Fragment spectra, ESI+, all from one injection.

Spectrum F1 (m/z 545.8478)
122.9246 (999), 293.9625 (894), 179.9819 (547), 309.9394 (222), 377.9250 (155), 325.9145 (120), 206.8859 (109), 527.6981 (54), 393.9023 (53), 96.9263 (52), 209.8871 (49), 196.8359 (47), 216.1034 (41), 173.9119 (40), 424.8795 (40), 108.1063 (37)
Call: Reads as inorganic or metal-containing ion. RT = 34 s

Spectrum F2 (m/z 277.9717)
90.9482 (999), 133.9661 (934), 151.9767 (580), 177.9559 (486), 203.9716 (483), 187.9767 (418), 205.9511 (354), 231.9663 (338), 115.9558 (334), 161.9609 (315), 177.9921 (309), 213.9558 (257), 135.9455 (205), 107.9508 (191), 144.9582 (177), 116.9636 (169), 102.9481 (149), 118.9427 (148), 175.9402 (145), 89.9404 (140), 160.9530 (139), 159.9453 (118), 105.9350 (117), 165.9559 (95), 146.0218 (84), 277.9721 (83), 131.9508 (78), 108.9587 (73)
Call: Reads as inorganic or metal-containing ion. RT = 44 s

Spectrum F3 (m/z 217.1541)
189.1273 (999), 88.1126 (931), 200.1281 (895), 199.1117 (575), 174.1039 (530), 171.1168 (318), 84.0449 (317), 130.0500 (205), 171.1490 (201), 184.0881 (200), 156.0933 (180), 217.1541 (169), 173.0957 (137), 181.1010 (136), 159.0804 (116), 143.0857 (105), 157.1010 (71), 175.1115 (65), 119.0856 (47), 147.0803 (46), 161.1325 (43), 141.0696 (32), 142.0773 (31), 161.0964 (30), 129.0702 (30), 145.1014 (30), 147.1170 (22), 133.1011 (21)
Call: C10H21N2O3+; most likely C10H20N2O3 as [M+H]+. No structure assigned. RT = 160 s

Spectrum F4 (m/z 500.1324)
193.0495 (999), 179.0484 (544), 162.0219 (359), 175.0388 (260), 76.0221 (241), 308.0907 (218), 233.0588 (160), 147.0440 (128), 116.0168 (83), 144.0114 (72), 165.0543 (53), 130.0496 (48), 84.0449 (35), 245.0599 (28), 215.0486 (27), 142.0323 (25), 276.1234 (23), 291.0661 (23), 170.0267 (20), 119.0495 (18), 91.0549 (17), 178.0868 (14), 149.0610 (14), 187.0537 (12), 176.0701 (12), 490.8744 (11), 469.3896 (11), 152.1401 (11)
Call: Candidate ion formulas, none certain: C20H26N3O10S+ (98% of fragment height). RT = 175 s

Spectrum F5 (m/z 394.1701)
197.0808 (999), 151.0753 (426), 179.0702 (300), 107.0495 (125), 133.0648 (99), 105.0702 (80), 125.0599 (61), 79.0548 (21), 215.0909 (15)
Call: Small ions: 125.0599 C7H9O2+, 107.0495 C7H7O+, 105.0702 C8H9+. RT = 180 s

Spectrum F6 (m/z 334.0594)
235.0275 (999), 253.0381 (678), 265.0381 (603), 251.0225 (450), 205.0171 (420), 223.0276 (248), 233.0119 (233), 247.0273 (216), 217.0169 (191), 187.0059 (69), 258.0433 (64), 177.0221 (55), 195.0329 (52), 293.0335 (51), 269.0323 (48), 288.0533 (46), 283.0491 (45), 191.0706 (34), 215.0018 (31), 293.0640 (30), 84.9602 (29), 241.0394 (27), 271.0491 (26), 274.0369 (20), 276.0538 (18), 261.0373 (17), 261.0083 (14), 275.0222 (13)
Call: Neutral losses: C5H7NO3 to 205.0171. Candidate ion formulas, none certain: C12H16NO8S+ (98% of fragment height). Top candidate: [M+H]+ of C12H15NO8S. Assuming C12H16NO8S+: main product ions: 293.0335 C10H13O8S+, 288.0533 C11H14NO6S+, 269.0323 C8H13O8S+, 265.0381 C9H13O7S+, 258.0433 C10H12NO5S+, 253.0381 C8H13O7S+, 251.0225 C8H11O7S+, 247.0273 C9H11O6S+, 235.0275 C8H11O6S+, 233.0119 C8H9O6S+, 223.0276 C7H11O6S+, 217.0169 C8H9O5S+, 205.0171 C7H9O5S+, 195.0329 C6H11O5S+, 187.0059 C7H7O4S+, 177.0221 C6H9O4S+. RT = 203 s

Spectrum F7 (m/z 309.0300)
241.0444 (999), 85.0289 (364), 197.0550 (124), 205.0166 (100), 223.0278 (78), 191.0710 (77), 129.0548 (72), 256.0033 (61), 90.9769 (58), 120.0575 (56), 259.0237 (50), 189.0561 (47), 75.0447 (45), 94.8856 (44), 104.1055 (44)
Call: Small ions: 85.0289 C4H5O2+. RT = 214 s

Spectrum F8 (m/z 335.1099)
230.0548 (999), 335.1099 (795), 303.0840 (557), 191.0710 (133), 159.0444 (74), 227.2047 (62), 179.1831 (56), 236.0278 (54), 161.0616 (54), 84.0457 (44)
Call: Ion formula probably C15H20NaO7+. RT = 215 s.
Assigned peaks: 159.0444 C10H7O2+ | 191.0710 C11H11O3+ | 230.0548 C11H11NaO4+• | 303.0840 C14H16NaO6+ (loss of CH4O) | 335.1099 precursor

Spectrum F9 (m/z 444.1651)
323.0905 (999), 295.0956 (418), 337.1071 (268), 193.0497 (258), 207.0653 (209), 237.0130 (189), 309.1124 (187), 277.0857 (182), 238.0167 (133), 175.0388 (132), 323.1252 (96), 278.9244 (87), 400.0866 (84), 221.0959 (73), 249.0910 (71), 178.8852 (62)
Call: Ion formula probably C23H26NO8+. RT = 246 s

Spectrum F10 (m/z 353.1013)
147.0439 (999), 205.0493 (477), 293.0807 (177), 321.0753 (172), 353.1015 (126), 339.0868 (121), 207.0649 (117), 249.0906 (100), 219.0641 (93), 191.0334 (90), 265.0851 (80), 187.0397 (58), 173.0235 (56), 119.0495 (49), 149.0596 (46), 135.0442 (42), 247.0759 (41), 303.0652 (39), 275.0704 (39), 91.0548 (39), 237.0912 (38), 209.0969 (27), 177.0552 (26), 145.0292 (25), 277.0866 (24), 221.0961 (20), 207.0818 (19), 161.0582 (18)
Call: C20H17O6+; most likely C20H16O6 as [M+H]+. No structure assigned. RT = 256 s.
Assigned peaks: 119.0495 C8H7O+ | 135.0442 C8H7O2+ | 147.0439 C9H7O2+ | 149.0596 C9H9O2+ | 187.0397 C11H7O3+ | 191.0334 C10H7O4+ | 205.0493 C11H9O4+ | 207.0649 C11H11O4+ | 247.0759 C17H11O2+ | 249.0906 C17H13O2+ | 293.0807 C18H13O4+ (loss of C2H4O2) | 321.0753 C19H13O5+ (loss of CH4O) | 339.0868 C19H15O6+ (loss of CH2) | 353.1015 precursor

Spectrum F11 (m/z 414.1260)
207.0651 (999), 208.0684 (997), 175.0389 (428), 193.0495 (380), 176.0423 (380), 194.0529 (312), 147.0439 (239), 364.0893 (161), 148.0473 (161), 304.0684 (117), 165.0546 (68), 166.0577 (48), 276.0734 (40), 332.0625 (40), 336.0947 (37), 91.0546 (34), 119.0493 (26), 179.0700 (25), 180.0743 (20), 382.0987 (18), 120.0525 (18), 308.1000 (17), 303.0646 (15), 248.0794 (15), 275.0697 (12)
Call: Ion formula C22H21O8+; adduct and structure open. What was isolated is the M+1 isotope of that ion. RT = 308 s

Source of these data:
Organism: Stachytarpheta cayennensis
Instrument: Q Exactive
Latitude and longitude as deposited: 21.63 N, 158.05 W
Method: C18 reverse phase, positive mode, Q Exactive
Material: plant
Extract: methanol-water (4:1)
Study: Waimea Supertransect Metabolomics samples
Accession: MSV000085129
